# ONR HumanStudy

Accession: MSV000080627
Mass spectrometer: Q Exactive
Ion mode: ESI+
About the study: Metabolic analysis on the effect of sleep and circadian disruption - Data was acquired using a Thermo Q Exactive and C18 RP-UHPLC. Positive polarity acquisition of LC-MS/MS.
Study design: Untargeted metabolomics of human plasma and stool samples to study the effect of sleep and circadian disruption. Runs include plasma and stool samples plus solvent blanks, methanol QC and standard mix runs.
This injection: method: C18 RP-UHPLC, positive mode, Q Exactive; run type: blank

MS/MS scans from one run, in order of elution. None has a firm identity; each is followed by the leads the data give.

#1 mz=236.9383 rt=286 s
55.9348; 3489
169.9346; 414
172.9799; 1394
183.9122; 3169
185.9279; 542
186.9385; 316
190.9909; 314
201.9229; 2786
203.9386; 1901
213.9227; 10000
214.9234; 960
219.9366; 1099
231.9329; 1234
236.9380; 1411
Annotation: Likely inorganic or metal-containing ion.

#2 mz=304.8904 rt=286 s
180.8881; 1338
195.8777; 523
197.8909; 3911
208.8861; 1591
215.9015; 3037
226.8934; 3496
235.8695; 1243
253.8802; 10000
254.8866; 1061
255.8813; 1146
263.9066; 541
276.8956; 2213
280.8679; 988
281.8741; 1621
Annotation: Likely inorganic or metal-containing ion.

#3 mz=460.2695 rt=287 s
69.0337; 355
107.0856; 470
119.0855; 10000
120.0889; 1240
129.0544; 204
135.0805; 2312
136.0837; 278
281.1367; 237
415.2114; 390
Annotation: Tentative composition C26H38NO6+. This scan alone may not settle the call.
Peaks: 107.0856: C8H11+; 119.0855: C9H11+; 135.0805: C9H11O+

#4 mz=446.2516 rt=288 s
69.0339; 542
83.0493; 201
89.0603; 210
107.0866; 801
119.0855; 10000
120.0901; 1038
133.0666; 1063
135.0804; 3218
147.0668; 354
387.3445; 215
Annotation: Ion C25H36NO6+, likely [M+NH4]+ of C25H32O6; structure open.
Ranked candidates for C25H32O6 [M+NH4]+: Cc1ccc(C2OC(C(O)CO)C3OC(c4ccc(C)c(C)c4)OC(C)C3O2)cc1C: 13%; Cc1ccc(C2OC3COC(c4ccc(C(C)C)cc4)OC3C(C(O)CO)O2)cc1C: 9%; Cc1ccc(C2OCC3OC(c4ccc(C(C)C)cc4)OC(C(O)CO)C3O2)cc1C: 5%; something else: 73%
Peaks: 69.0339: C4H5O+; 107.0866: C8H11+; 119.0855: C9H11+; 135.0804: C9H11O+

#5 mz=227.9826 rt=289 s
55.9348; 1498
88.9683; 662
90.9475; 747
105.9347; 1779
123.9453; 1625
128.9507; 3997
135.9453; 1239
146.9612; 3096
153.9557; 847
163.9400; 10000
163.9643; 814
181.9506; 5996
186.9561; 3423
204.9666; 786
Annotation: Likely inorganic or metal-containing ion.

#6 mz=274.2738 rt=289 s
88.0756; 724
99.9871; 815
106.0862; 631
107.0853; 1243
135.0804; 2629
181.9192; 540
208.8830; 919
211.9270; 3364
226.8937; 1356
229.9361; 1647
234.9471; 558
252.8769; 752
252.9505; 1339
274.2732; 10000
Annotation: Ion formula C16H36NO2+; adduct and structure open.

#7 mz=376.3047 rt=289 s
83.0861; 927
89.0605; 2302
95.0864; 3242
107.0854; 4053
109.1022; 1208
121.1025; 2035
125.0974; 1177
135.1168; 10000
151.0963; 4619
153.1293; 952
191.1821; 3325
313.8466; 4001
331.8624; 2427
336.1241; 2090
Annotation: Ion C20H42NO5+, likely [M+NH4]+ of C20H38O5; structure open.
Peaks: 83.0861: C6H11+; 95.0864: C7H11+; 107.0854: C8H11+; 109.1022: C8H13+; 135.1168: C10H15+; 151.0963: C6H15O4+

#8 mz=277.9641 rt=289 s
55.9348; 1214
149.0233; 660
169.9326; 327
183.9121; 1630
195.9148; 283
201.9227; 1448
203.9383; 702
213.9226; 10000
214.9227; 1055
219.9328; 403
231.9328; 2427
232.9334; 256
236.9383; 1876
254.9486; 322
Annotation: Likely inorganic or metal-containing ion.

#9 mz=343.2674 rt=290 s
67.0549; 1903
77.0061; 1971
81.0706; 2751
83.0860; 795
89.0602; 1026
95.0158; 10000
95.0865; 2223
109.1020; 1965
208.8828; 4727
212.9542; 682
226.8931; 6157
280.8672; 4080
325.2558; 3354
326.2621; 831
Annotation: Tentative composition C20H39O2S+. This scan alone may not settle the call.
Ranked candidates for C20H38O2S [M+H]+: CCCCCC=CCC=CCCCCCCCCS(=O)CCO (in silico): 11%; something else: 89%
Peaks: 67.0549: C5H7+; 77.0061: C2H5OS+; 81.0706: C6H9+; 83.0860: C6H11+; 95.0158: C2H7O2S+; 95.0865: C7H11+; 109.1020: C8H13+; 325.2558: C20H37OS+

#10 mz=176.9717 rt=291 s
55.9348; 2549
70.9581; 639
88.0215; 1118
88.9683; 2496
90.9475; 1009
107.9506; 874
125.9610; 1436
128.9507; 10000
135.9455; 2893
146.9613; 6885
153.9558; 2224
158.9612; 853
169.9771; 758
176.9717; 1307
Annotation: Likely inorganic or metal-containing ion.

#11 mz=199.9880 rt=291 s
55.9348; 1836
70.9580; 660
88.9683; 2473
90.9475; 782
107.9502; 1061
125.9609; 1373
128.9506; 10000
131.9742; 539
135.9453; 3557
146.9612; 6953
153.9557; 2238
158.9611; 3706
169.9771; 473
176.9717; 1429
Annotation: Likely inorganic or metal-containing ion.

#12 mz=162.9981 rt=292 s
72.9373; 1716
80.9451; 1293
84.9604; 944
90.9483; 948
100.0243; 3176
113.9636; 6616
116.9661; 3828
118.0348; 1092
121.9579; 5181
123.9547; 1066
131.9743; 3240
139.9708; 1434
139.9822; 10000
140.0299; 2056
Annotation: Likely inorganic or metal-containing ion.

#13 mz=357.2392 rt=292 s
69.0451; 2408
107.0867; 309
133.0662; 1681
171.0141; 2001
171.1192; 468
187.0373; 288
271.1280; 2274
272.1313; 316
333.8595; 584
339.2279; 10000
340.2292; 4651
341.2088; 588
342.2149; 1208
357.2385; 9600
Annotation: Losses from the precursor: H2O to 339.2279.

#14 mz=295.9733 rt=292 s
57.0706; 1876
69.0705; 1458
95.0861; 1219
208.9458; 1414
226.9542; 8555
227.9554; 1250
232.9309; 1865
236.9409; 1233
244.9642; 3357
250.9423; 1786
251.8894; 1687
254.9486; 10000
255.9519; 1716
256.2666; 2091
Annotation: Likely inorganic or metal-containing ion. This scan alone may not settle the call.

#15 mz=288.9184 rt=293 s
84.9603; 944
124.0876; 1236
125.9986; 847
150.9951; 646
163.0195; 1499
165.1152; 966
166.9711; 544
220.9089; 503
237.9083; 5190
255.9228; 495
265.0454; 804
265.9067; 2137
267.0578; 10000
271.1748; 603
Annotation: Likely inorganic or metal-containing ion.

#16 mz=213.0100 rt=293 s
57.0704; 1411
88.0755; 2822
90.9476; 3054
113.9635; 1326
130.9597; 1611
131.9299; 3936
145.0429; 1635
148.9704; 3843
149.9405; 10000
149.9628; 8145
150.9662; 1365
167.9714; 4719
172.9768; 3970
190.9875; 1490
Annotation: Likely inorganic or metal-containing ion.

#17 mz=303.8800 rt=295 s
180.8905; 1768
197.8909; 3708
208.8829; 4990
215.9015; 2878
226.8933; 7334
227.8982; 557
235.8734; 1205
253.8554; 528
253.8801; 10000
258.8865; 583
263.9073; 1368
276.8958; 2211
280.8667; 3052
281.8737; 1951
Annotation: Likely inorganic or metal-containing ion.

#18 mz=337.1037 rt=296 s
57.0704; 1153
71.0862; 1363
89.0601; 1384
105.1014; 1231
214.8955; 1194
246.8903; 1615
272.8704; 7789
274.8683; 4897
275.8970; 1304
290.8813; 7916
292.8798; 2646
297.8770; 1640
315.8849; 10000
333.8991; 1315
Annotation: No confident match or formula.

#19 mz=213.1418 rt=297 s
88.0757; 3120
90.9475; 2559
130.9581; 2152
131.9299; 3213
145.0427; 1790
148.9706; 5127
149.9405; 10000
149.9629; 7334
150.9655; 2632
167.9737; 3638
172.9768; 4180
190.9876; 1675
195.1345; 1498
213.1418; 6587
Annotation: Unassigned.

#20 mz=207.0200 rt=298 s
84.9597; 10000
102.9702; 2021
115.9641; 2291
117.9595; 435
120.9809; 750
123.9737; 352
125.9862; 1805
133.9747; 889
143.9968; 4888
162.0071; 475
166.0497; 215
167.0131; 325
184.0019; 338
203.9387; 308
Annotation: Likely inorganic or metal-containing ion.

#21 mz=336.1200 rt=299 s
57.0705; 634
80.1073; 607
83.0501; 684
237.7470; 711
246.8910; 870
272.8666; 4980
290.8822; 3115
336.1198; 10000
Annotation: Ion formula C18H19NNaO4+; adduct and structure open. Another ion of the same compound would help confirm this.

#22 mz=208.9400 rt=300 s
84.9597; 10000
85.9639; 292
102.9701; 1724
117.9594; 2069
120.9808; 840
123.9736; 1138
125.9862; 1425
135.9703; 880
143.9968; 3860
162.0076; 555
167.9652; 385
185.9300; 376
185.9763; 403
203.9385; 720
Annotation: Likely inorganic or metal-containing ion.

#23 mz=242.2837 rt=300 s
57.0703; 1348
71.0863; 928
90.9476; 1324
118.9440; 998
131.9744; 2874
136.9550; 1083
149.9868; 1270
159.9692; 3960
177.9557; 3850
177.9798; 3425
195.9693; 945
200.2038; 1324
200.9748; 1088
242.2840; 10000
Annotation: Tentative composition C16H36N+. Some main peaks are unassigned, so the spectrum may be mixed.

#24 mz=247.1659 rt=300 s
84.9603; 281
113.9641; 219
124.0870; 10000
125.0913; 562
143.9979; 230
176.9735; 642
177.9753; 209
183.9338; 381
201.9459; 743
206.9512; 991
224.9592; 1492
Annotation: Tentative composition C12H19N6+. This scan alone may not settle the call.
Peaks: 124.0870: C6H10N3+

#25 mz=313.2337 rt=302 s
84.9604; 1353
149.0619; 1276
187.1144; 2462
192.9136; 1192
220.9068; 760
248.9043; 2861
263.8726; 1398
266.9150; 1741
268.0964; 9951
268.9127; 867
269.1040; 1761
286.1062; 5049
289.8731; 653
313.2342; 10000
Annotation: Tentative composition C16H34NaO4+. Another ion of the same compound would help confirm this. Some main peaks are unassigned, so the spectrum may be mixed.

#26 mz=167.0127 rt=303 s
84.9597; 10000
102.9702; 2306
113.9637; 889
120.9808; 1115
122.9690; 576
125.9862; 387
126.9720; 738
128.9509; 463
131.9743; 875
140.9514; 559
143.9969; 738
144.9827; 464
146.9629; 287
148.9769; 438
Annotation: Likely inorganic or metal-containing ion.

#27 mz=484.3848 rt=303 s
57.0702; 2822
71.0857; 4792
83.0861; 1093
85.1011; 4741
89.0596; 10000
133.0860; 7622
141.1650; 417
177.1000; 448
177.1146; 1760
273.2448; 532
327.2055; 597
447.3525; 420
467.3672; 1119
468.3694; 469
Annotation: [M+NH4]+ of C24H50O8; a weak lead is CCCCCCCCCCOCCOCCOCCOCCOCCOCCOCCO or something close to it. Class: Organooxygen compounds.
Ranked candidates for C24H50O8 [M+NH4]+: CCCCCCCCCCOCCOCCOCCOCCOCCOCCOCCO: 39%; something else: 61%
Peaks: 57.0702: C4H9+; 71.0857: C5H11+; 83.0861: C6H11+; 85.1011: C6H13+; 89.0596: C4H9O2+; 133.0860: C6H13O3+; 141.1650: C10H21+; 177.1146: C11H15NO+•

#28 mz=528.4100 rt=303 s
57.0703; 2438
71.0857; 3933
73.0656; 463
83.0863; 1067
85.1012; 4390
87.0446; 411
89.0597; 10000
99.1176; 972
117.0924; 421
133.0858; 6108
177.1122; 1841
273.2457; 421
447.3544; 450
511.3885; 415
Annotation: [M+NH4]+ of C26H54O9; a weak lead is CCCCCCCCCCOCCOCCOCCOCCOCCOCCOCCOCCO or something close to it. Class: Organooxygen compounds.
Ranked candidates for C26H54O9 [M+NH4]+: CCCCCCCCCCOCCOCCOCCOCCOCCOCCOCCOCCO: 41%; something else: 59%
Peaks: 57.0703: C4H9+; 71.0857: C5H11+; 73.0656: C4H9O+; 83.0863: C6H11+; 85.1012: C6H13+; 87.0446: C4H7O2+; 89.0597: C4H9O2+; 99.1176: C7H15+; 133.0858: C6H13O3+; 177.1122: C8H17O4+

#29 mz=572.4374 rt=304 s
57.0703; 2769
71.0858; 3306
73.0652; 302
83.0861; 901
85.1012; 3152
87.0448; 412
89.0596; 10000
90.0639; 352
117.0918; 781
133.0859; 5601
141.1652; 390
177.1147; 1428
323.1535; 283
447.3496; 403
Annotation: [M+NH4]+ of C28H58O10; a weak lead is CCCCCCCCCCOCCOCCOCCOCCOCCOCCOCCOCCOCCO or something close to it. Class: Organooxygen compounds.
Ranked candidates for C28H58O10 [M+NH4]+: CCCCCCCCCCOCCOCCOCCOCCOCCOCCOCCOCCOCCO: 46%; CC(C)CCCCCCCOCCOCCOCCOCCOCCOCCOCCOCCOCCO: 4%; something else: 50%
Peaks: 57.0703: C4H9+; 71.0858: C5H11+; 83.0861: C6H11+; 85.1012: C6H13+; 87.0448: C4H7O2+; 89.0596: C4H9O2+; 117.0918: C6H13O2+; 133.0859: C6H13O3+; 177.1147: C11H15NO+•
